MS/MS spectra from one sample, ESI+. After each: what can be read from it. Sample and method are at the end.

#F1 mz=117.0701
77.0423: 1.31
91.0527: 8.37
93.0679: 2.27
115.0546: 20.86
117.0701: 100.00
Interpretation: The ion is C9H9+. Retention 1.5 min.

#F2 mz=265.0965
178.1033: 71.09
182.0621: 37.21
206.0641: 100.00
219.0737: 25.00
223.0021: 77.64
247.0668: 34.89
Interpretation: The ion is C16H13N2O2+. This scan alone may not settle the call. Retention 1.3 min.

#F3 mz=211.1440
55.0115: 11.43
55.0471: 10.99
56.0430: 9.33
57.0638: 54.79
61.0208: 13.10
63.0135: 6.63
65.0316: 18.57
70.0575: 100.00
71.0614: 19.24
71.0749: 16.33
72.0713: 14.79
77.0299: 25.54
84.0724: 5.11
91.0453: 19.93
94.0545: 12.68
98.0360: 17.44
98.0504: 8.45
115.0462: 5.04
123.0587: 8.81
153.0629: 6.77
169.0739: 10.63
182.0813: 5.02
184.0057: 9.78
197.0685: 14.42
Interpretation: Best ion formula, uncertain: C11H19N2O2+. This scan alone may not settle the call. Some main peaks are unassigned, so the spectrum may be mixed. Retention 1.2 min.

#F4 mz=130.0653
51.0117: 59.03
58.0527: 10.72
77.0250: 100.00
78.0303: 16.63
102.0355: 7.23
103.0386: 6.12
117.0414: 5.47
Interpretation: Best ion formula, uncertain: C9H8N+. Retention 1.3 min.
Possible structures for C9H7N [M+H]+ (probability): Quinoline, c1ccc2ncccc2c1 (0.23) | none of these (0.77)

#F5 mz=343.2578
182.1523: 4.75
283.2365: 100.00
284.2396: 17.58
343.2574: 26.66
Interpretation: Best ion formula, uncertain: C18H35N2O4+. Retention 1.7 min.
Fragment ions: 182.1523 = C11H20NO+ | 283.2365 = C16H31N2O2+ loss of C2H4O2 | 343.2574 = C18H35N2O4+ precursor

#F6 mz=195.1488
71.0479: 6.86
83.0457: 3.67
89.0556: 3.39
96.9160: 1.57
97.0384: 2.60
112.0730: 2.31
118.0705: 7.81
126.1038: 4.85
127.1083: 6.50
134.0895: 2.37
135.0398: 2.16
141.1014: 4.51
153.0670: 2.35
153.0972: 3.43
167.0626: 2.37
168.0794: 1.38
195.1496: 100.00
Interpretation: The ion is C11H19N2O+. This scan alone may not settle the call. Retention 1.7 min.

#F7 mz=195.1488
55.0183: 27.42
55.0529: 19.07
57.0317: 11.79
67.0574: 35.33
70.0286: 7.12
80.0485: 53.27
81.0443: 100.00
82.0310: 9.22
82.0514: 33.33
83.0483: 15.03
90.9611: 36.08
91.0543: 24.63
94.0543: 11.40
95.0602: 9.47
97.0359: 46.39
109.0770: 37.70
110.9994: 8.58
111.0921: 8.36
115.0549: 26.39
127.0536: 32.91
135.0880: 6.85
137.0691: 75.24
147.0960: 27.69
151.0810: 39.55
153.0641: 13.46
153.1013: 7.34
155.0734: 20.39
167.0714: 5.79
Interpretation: Best ion formula, uncertain: C11H19N2O+. Retention 1.7 min.
Fragment ions: 55.0183 = C3H3O+ | 55.0529 = C4H7+ | 57.0317 = C3H5O+ | 70.0286 = C3H4NO+ | 80.0485 = C5H6N+ | 81.0443 = C4H5N2+ | 91.0543 = C7H7+ | 95.0602 = C5H7N2+ | 109.0770 = C6H9N2+ loss of C5H10O | 111.0921 = C6H11N2+ loss of C5H8O | 137.0691 = C7H9N2O+ loss of C4H10 | 153.1013 = C8H13N2O+ loss of C3H6

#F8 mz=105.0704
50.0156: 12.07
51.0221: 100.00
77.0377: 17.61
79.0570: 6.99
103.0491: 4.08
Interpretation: The ion is C8H9+. This scan alone may not settle the call. Retention 1.5 min.
Fragment ions: 51.0221 = C4H3+ loss of C4H6 | 77.0377 = C6H5+ loss of C2H4

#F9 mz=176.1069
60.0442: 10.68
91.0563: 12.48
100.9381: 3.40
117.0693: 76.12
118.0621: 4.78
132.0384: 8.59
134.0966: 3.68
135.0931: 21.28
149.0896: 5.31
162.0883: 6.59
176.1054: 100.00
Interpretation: Ion C11H14NO+, likely [M+H]+ of C11H13NO; structure open. This scan alone may not settle the call. Retention 1.5 min.
Fragment ions: 60.0442 = C2H6NO+ | 117.0693 = C9H9+ loss of C2H5NO | 134.0966 = C9H12N+ loss of C2H2O | 176.1054 = C11H14NO+ precursor

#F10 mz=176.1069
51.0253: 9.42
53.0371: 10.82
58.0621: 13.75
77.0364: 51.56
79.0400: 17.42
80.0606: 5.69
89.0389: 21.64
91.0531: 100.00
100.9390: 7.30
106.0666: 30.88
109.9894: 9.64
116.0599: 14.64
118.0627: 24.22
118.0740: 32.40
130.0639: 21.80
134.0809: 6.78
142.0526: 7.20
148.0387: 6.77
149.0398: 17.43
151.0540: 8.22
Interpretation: Ion C11H14NO+, likely [M+H]+ of C11H13NO; structure open. Some main peaks are unassigned, so the spectrum may be mixed. Retention 1.5 min.

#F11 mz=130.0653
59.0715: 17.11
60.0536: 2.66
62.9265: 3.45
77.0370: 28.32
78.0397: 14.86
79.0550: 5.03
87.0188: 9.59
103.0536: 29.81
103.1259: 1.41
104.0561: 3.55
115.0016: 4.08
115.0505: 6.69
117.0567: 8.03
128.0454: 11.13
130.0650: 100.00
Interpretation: The ion is C9H8N+. This scan alone may not settle the call. Retention 1.3 min.

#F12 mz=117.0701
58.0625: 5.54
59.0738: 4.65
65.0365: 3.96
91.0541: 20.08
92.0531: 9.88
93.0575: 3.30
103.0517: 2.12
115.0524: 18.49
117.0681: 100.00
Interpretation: The ion is C9H9+. Retention 1.5 min.

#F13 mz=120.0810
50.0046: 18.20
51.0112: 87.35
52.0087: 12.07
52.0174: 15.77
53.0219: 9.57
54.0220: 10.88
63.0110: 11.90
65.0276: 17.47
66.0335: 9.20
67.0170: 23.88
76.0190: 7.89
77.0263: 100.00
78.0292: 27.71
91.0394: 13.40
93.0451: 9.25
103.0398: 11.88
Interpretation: Best ion formula, uncertain: C8H10N+. Retention 1.3 min.
Fragment ions: 66.0335 = C4H4N+ loss of C4H6

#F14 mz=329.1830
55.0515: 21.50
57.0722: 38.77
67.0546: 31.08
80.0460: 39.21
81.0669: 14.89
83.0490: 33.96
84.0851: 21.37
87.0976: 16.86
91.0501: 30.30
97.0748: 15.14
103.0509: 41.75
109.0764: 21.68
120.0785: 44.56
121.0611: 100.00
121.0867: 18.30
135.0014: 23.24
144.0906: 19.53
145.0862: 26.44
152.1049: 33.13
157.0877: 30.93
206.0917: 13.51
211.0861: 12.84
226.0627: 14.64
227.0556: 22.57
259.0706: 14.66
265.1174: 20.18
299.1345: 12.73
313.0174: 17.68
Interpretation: Fragments with one fitting formula: 109.0764 C6H9N2+, 67.0546 C5H7+. Retention 1.5 min.

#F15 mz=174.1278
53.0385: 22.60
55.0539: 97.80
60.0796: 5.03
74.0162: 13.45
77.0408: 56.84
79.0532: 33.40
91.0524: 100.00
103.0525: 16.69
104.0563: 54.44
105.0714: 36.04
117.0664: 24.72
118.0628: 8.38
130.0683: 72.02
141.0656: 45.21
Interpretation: The ion is C12H16N+. Some main peaks are unassigned, so the spectrum may be mixed. Retention 1.4 min.

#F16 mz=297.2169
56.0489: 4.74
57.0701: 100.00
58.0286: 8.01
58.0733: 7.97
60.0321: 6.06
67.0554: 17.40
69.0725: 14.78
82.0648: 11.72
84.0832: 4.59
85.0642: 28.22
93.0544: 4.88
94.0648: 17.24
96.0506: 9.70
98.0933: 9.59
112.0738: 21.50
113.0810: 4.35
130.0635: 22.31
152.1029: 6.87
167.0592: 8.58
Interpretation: The ion is C16H29N2O3+. This scan alone may not settle the call. Retention 1.4 min.
Fragment ions: 56.0489 = C3H6N+ | 57.0701 = C4H9+ | 58.0286 = C2H4NO+ | 67.0554 = C5H7+ | 82.0648 = C5H8N+ | 85.0642 = C5H9O+ | 93.0544 = C3H9O3+ | 94.0648 = C6H8N+ | 112.0738 = C6H10NO+ | 130.0635 = C9H8N+

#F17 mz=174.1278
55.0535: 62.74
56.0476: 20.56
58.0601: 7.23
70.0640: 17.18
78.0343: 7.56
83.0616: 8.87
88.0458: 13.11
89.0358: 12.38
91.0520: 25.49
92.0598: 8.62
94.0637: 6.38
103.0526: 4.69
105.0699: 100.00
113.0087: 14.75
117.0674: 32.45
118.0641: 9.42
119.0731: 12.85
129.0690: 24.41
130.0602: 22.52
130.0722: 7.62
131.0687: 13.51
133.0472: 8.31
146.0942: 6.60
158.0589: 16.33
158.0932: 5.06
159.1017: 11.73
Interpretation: Ion C12H16N+, likely [M+H]+ of C12H15N; structure open. Retention 1.4 min.
Fragment ions: 55.0535 = C4H7+ | 56.0476 = C3H6N+ | 70.0640 = C4H8N+ | 78.0343 = C5H4N+ loss of C7H12 | 94.0637 = C6H8N+ loss of C6H8 | 103.0526 = C8H7+ loss of C4H9N | 105.0699 = C8H9+ loss of C4H7N | 118.0641 = C8H8N+ loss of C4H8 | 129.0690 = C10H9+ loss of C2H7N

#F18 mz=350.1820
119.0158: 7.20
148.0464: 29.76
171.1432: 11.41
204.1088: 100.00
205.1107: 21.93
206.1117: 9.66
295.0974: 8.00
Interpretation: Ion C16H24N5O4+, likely [M+H]+ of C16H23N5O4; structure open. This scan alone may not settle the call. Retention 1.3 min.
Fragment ions: 204.1088 = C6H14N5O3+

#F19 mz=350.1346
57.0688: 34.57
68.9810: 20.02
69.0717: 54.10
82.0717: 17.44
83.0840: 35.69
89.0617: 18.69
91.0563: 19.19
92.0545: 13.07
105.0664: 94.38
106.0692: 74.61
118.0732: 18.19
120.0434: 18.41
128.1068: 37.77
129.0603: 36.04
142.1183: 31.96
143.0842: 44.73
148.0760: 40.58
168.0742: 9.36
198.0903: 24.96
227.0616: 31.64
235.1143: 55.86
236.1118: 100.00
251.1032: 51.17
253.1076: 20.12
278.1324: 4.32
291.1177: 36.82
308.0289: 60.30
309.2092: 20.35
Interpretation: Fragments with one fitting formula: 83.0840 C6H11+, 57.0688 C4H9+. Retention 1.7 min.

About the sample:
Source: Antarctic bacteria
Mass spectrometer: Agilent QTOF
Preparation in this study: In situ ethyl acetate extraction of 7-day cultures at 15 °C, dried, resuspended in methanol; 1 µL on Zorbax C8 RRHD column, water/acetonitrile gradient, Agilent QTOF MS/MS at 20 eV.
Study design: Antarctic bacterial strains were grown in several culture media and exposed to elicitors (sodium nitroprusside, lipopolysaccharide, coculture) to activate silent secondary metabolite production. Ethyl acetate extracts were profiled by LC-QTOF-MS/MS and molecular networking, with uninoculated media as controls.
Medium: GYA
Treatment: untreated control
Data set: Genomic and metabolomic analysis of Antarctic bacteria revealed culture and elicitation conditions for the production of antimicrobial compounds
